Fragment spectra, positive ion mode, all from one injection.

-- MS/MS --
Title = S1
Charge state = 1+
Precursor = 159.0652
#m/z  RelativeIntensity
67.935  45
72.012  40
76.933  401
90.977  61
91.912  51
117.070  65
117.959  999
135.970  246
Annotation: Reads as inorganic or metal-containing ion. Confidence 0.80. RT 5.6 min.

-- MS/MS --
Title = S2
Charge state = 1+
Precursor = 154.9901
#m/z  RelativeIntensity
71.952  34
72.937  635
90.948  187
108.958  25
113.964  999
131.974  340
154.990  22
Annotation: Reads as inorganic or metal-containing ion. Confidence 0.80. RT 5.6 min.

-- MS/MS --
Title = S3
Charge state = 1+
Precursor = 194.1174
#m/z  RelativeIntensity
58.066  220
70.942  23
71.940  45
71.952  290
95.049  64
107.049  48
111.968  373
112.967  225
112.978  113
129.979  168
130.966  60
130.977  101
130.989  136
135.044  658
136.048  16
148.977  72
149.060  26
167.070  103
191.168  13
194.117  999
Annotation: Ion C11H16NO2+, likely [M]+ of C11H16NO2; structure open. RT 5.6 min.

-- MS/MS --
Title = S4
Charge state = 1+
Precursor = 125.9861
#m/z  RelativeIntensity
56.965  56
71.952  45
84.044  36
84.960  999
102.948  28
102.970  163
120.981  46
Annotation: Probably not a sample metabolite as such: calcium adduct ion, CaC3H4NO2+. Confidence 0.65. RT 5.6 min.

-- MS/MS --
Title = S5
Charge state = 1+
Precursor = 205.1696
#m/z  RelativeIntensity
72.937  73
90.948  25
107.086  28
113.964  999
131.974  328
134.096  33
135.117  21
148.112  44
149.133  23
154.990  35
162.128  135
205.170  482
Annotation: Ion formula probably C13H21N2+. This spectrum alone may not be enough to confirm it. Much of the strong signal is not assigned to this ion. RT 5.6 min.

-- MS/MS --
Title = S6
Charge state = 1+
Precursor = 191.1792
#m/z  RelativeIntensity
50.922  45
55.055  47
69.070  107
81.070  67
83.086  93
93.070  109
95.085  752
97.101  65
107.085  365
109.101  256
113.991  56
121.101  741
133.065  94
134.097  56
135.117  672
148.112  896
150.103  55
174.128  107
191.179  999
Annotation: Composition C14H23+; not identified further. Confidence 1.00. RT 5.6 min.
Peak assignments: 55.055 C4H7+; 69.070 C5H9+; 81.070 C6H9+; 83.086 C6H11+; 93.070 C7H9+ loss of C7H14; 95.085 C7H11+ loss of C7H12; 97.101 C7H13+ loss of C7H10; 107.085 C8H11+ loss of C6H12; 109.101 C8H13+ loss of C6H10; 121.101 C9H13+ loss of C5H10; 135.117 C10H15+ loss of C4H8; 191.179 C14H23+ (precursor)

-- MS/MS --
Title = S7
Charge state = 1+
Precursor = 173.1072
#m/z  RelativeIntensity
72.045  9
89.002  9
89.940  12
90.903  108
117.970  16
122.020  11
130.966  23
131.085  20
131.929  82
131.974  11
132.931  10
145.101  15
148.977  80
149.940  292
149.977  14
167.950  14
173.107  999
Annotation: Reads as inorganic or metal-containing ion. This scan alone may not settle the call. Confidence 0.78. RT 5.7 min.

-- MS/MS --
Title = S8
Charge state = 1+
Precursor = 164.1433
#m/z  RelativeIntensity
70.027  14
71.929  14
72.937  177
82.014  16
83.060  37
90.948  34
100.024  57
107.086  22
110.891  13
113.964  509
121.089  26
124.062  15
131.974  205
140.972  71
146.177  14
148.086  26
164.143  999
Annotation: Reads as inorganic or metal-containing ion. This scan alone may not settle the call. Confidence 0.78. RT 5.7 min.

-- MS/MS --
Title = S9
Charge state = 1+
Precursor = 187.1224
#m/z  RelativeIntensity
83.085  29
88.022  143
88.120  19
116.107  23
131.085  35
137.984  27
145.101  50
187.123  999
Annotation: Ion formula probably C12H15N2+. This scan alone may not settle the call. RT 5.7 min.

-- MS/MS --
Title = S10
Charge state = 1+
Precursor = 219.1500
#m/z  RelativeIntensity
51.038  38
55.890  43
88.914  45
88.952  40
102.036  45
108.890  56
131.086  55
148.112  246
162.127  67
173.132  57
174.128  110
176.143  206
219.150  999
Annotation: Ion formula probably C13H19N2O+. Confidence 0.79. RT 5.7 min.
Peak assignments: 131.086 C10H11+ loss of C3H8N2O; 148.112 C10H14N+ loss of C3H5NO; 162.127 C11H16N+ loss of C2H3NO; 174.128 C12H16N+ loss of CH3NO; 176.143 C12H18N+ loss of HNCO; 219.150 C13H19N2O+ (precursor)

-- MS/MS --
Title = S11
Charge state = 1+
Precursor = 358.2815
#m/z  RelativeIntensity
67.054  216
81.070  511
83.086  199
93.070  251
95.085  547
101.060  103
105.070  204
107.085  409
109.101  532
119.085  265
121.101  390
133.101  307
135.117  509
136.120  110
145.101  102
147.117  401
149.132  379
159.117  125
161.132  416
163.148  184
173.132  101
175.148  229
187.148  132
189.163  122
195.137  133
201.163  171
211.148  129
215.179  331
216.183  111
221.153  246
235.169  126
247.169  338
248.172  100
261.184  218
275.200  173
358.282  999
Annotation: Small ions: 163.148 C12H19+, 161.132 C12H17+, 149.132 C11H17+, 147.117 C11H15+, 145.101 C11H13+, 135.117 C10H15+, 133.101 C10H13+, 121.101 C9H13+, 119.085 C9H11+, 109.101 C8H13+, 107.085 C8H11+, 105.070 C8H9+, 101.060 C5H9O2+, 95.085 C7H11+, 93.070 C7H9+, 83.086 C6H11+, 81.070 C6H9+, 67.054 C5H7+. RT 5.7 min.

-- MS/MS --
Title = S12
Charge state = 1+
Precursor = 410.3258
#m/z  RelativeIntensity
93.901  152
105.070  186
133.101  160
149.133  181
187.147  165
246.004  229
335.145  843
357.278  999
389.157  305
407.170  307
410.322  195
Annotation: Composition C24H44NO4+; not identified further. This scan alone may not settle the call. RT 5.7 min.

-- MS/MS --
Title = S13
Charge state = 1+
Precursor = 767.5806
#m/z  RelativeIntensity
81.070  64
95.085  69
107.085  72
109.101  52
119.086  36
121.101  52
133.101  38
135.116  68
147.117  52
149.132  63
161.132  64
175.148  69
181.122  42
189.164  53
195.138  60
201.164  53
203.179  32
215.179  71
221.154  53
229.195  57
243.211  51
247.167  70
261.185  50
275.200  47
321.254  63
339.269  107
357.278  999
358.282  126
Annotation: Tentatively CC(CCC(=O)OC1CCC2(C)C(CCC3C2CC(O)C2(C)C(C(C)CCC(=O)O)CCC32)C1)C1CCC2C3CCC4CC(O)CCC4(C)C3CC(O)C12C or a related isomer (C48H78O7, [M+H]+). Likely class: Steroids and steroid derivatives. Confidence 0.51. RT 5.8 min.
Peak assignments: 81.070 C6H9+; 95.085 C7H11+; 107.085 C8H11+; 109.101 C8H13+; 121.101 C9H13+; 135.116 C10H15+; 147.117 C11H15+; 149.132 C11H17+; 161.132 C12H17+; 175.148 C13H19+; 181.122 C11H17O2+; 189.164 C14H21+; 195.138 C12H19O2+; 201.164 C15H21+; 215.179 C16H23+; 221.154 C14H21O2+; 229.195 C17H25+; 243.211 C18H27+; 261.185 C17H25O2+; 275.200 C18H27O2+; 339.269 C24H35O+; 357.278 C24H37O2+

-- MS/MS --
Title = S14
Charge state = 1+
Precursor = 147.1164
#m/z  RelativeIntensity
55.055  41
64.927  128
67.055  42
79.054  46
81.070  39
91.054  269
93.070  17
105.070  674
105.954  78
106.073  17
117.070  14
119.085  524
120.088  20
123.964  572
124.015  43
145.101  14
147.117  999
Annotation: Ion formula probably C11H15+. Confidence 0.89. RT 5.8 min.
Peak assignments: 55.055 C4H7+ loss of C7H8; 67.055 C5H7+ loss of C6H8; 79.054 C6H7+ loss of C5H8; 81.070 C6H9+ loss of C5H6; 91.054 C7H7+ loss of C4H8; 105.070 C8H9+ loss of C3H6; 119.085 C9H11+ loss of C2H4; 147.117 C11H15+ (precursor)

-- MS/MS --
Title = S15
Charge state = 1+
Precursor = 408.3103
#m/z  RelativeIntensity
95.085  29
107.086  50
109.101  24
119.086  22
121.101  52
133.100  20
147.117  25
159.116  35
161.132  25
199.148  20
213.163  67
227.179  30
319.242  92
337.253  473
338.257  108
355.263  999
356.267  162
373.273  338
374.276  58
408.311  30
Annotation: Tentatively 7alpha-hydroxy-3-oxo-5beta-cholan-24-oate, CC(CCC(=O)O)C1CCC2C3C(O)CC4CC(=O)CCC4(C)C3CCC12C or a related isomer (C24H38O4, [M+NH4]+). Likely class: Steroids and steroid derivatives. Confidence 0.67. RT 5.8 min.
Chance of each structure for C24H38O4 [M+NH4]+: Apocholic acid, CC(CCC(=O)O)C1CCC2=C3CCC4CC(O)CCC4(C)C3CC(O)C21C 0.30; 7alpha-hydroxy-3-oxo-5beta-cholan-24-oate, CC(CCC(=O)O)C1CCC2C3C(O)CC4CC(=O)CCC4(C)C3CCC12C 0.12; not listed 0.58
Peak assignments: 107.086 C8H11+; 121.101 C9H13+; 213.163 C16H21+; 319.242 C24H31+ loss of H11NO4; 337.253 C24H33O+ loss of H9NO3; 355.263 C24H35O2+ loss of 2 H2O + NH3; 373.273 C24H37O3+ loss of H2O + NH3; 408.311 C24H42NO4+ (precursor)

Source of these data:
Species: Rattus norvegicus
MS platform: Q Exactive
Preparation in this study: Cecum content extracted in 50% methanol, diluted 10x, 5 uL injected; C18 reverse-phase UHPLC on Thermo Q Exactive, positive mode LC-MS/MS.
Run details: material: cecum; extract: 50% MeOH; setting: site MI; method: C18 reverse phase, positive mode, Q Exactive
Data set: CMI - SEED - Cecum Metabolomics
Keywords: rat, cecum, SEED, CMI
